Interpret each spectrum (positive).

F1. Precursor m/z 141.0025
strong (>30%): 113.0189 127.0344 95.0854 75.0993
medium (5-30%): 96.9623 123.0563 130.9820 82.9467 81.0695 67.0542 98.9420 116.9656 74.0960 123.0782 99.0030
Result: Unassigned. Observed at 467 s.

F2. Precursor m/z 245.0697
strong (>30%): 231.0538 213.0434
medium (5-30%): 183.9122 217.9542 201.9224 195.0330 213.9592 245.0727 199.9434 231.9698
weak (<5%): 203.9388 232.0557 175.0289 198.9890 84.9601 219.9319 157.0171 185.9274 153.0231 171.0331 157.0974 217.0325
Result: Neutral losses: CH4O to 213.0434. Ranked ion formulas (unconfirmed): C7H19O5P2+ (39% of fragment height). Observed at 454 s.

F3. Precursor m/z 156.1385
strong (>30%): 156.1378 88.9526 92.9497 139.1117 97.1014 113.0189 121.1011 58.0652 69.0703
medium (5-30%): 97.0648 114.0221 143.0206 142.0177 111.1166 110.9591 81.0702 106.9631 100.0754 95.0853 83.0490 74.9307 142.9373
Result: Tentative composition C9H18NO+. Observed at 449 s.

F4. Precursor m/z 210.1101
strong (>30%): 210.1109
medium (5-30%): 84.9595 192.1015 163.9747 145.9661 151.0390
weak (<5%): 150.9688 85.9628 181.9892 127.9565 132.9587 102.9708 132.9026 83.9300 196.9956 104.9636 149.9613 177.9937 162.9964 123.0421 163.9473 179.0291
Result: Tentative composition C9H17NNaO3+. This ion alone may not settle the call. Observed at 459 s.

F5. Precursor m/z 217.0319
strong (>30%): 203.0161 [C5H8NaO7+] 185.0063 [C5H6NaO6+]
medium (5-30%): 189.0011 [C4H6NaO7+] 217.0310 [C6H10NaO7+ precursor] 173.0052 [C4H6NaO6+] 202.9658 154.9954 [C4H4NaO5+] 199.0219 [C6H8NaO6+] 186.9698 170.9898 [C4H4NaO6+] 84.9596
weak (<5%): 80.9478 155.0719 169.0102 152.9468 198.9834 160.9187 204.0158 174.9287 187.0213 158.9877 142.1245
Result: C6H10NaO7+; most likely C6H10O7 as [M+Na]+. No structure assigned. (p = 0.80). Observed at 453 s.
Structure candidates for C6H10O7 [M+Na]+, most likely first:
  2,3,4,5-tetrahydroxy-6-oxohexanoic acid, O=CC(O)C(O)C(O)C(O)C(=O)O: 0.11
  none of these: 0.89

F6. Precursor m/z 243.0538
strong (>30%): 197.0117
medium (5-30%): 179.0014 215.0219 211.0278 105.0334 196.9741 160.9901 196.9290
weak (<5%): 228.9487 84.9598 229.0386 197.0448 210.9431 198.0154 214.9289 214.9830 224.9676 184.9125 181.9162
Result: Likely metal adduct ion. (p = 0.63). Observed at 473 s.

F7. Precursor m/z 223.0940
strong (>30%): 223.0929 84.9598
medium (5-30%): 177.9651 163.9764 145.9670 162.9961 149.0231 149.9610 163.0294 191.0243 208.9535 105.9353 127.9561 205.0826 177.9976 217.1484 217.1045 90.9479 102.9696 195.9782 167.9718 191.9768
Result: Neutral losses: H2O to 205.0826. Observed at 465 s.

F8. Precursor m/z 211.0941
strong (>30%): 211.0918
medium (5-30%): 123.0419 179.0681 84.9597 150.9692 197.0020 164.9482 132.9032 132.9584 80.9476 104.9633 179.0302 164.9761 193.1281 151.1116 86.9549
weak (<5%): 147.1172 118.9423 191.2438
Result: Neutral losses: CH4O to 179.0681. Observed at 470 s.

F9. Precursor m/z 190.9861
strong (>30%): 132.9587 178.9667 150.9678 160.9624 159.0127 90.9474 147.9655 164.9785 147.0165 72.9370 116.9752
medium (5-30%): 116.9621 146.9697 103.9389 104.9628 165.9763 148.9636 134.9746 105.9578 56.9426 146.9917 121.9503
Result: Likely inorganic or metal-containing ion. (p = 0.80). Observed at 457 s.

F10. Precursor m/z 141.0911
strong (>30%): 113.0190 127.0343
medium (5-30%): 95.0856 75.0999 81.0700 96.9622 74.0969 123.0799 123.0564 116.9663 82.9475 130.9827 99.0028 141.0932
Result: Tentative composition C8H13O2+. Some main peaks are unassigned, so the spectrum may be mixed. Observed at 466 s.

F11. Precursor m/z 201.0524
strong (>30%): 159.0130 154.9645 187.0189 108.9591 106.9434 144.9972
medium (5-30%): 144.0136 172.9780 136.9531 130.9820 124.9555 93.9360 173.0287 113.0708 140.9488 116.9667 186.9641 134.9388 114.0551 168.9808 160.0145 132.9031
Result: No confident match or formula. Observed at 483 s.

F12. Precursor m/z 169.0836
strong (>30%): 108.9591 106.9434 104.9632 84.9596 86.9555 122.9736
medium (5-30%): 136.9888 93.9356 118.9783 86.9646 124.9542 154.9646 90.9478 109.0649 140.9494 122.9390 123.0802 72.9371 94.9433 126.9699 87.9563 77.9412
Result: Likely inorganic or metal-containing ion. (p = 0.80). Observed at 479 s.

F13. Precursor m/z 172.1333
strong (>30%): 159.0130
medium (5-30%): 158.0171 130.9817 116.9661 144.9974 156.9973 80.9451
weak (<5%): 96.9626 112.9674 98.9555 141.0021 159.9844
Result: Tentative composition C9H18NO2+. The call may need more than this one scan. Some main peaks are unassigned, so the spectrum may be mixed. Observed at 468 s.

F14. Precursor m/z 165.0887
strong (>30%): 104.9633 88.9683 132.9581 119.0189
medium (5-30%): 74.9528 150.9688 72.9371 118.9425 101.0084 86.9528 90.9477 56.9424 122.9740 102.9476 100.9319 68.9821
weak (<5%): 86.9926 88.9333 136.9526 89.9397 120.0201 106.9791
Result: Likely inorganic or metal-containing ion. (p = 0.80). Observed at 453 s.

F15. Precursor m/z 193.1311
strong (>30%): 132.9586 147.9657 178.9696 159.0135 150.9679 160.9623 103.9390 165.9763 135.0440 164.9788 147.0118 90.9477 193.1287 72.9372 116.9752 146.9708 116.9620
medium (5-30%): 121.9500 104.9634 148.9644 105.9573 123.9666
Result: Likely inorganic or metal-containing ion. (p = 0.80). Observed at 472 s.

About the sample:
Source: Mus musculus
MS platform: Q Exactive HF
Material: pancreatic islets
Project: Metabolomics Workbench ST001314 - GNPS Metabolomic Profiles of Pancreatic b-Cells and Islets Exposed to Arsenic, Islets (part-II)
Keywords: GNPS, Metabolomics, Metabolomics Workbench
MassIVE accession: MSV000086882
